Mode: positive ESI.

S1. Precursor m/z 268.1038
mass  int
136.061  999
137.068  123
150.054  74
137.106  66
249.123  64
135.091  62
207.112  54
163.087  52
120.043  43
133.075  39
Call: Likely Adenosine, Nc1ncnc2c1ncn2C1OC(CO)C(O)C1O or a close isomer (C10H13N5O4, [M+H]+). RT = 22 s.
Chance of each structure for C10H13N5O4 [M+H]+: Adenosine, Nc1ncnc2c1ncn2C1OC(CO)C(O)C1O 48% | none of these 52%
Fragment ions: m/z 163.087 C9H11N2O+ (loss of CH3N3O3) | m/z 150.054 C8H8NO2+ (loss of C2H6N4O2) | m/z 137.106 C8H13N2+ (loss of C2HN3O4) | m/z 136.061 C5H6N5+ (loss of C5H8O4) | m/z 135.091 C8H11N2+ (loss of C2H3N3O4) | m/z 120.043 C7H6NO+ (loss of C3H8N4O3)

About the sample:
Organism or sample type: Solanum tuberosum
Instrument: maXis
Preparation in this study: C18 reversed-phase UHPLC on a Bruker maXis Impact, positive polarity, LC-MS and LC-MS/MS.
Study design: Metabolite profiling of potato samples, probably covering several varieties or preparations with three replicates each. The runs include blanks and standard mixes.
This injection: method: C18 RP-UHPLC, positive mode, maXis Impact
Title: Food potato 2018
